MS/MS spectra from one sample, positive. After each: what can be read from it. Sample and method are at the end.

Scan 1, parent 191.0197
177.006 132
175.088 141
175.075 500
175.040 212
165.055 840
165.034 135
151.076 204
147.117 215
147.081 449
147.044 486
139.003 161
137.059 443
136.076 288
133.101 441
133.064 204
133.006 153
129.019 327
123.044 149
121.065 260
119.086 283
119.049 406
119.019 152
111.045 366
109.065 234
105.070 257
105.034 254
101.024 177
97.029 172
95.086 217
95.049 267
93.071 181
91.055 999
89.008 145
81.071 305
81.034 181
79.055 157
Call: Low-mass fragments fit 129.019 C5H5O4+, 101.024 C4H5O3+. RT = 6.1 min

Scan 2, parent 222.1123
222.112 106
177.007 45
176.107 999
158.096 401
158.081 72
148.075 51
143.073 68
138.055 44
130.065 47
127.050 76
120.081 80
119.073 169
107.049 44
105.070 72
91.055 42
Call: Tentatively 2-(2-oxopropylamino)-3-phenylpropanoic acid, CC(=O)CNC(Cc1ccccc1)C(=O)O (C12H15NO3, [M+H]+). Class: Carboxylic acids and derivatives. RT = 6.1 min.
Ranked candidates for C12H15NO3 [M+H]+: 2-(2-oxopropylamino)-3-phenylpropanoic acid, CC(=O)CNC(Cc1ccccc1)C(=O)O 0.62 | none of these 0.38
Peaks: 91.055 C7H7+ | 105.070 C8H9+ | 107.049 C7H7O+ | 119.073 C8H9N+• | 120.081 C8H10N+ | 130.065 C9H8N+ (C3H8O3 lost) | 138.055 C7H8NO2+ (C5H8O lost) | 148.075 C9H10NO+ (C3H6O2 lost) | 158.081 C7H12NO3+ (C5H4 lost) | 158.096 C11H12N+ (CH2O2 + H2O lost) | 176.107 C11H14NO+ (CH2O2 lost) | 222.112 C12H16NO3+ (precursor)

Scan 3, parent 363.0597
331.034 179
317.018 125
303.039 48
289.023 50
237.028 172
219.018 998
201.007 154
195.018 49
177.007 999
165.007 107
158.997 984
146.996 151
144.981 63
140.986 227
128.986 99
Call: Reads as metal adduct ion. RT = 6.1 min

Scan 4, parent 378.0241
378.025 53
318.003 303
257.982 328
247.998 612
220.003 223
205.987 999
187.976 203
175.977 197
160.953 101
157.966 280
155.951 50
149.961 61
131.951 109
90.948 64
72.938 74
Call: Reads as inorganic or metal-containing ion. RT = 6.1 min

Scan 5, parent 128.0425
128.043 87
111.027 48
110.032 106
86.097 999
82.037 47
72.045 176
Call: Losses from the precursor: H2O to 110.032. RT = 6.1 min

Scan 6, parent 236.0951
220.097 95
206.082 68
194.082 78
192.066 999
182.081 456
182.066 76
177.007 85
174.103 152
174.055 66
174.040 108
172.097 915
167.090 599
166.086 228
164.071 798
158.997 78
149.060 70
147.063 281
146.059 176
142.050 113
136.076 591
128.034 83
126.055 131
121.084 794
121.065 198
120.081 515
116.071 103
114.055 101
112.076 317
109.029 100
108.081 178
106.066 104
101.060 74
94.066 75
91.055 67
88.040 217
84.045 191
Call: The ion is C9H18NO4S+. A better scan would help confirm this. RT = 6.2 min.
Peaks: 84.045 C4H6NO+ | 88.040 C3H6NO2+ | 91.055 C7H7+ | 94.066 C6H8N+ | 101.060 C5H9O2+ | 106.066 C7H8N+ | 108.081 C7H10N+ | 109.029 C6H5O2+ | 112.076 C6H10NO+ | 114.055 C5H8NO2+ | 116.071 C5H10NO2+ | 120.081 C8H10N+ | 121.065 C8H9O+ | 126.055 C6H8NO2+ | 128.034 C5H6NO3+ | 136.076 C8H10NO+ | 142.050 C6H8NO3+ (C3H10OS lost) | 149.060 C9H9O2+ (H9NO2S lost) | 164.071 C9H10NO2+ (H8O2S lost) | 166.086 C9H12NO2+ (H6O2S lost) | 172.097 C8H14NO3+ (CH4OS lost) | 182.081 C9H12NO3+ (H6OS lost)

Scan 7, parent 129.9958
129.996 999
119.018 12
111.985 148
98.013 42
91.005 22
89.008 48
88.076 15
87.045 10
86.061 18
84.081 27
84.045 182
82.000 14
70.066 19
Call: Losses from the precursor: H2O to 111.985. RT = 6.2 min

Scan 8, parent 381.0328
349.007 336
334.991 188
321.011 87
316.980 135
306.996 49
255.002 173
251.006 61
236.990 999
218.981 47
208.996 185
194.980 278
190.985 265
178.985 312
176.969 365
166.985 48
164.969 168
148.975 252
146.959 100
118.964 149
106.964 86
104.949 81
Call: Losses from the precursor: CH4O to 349.007, C2H6O to 334.991. RT = 6.2 min

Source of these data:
Study organism: Streptomyces
Instrument: Q Exactive
Extract: methanol
Genotype: wild type
Dataset: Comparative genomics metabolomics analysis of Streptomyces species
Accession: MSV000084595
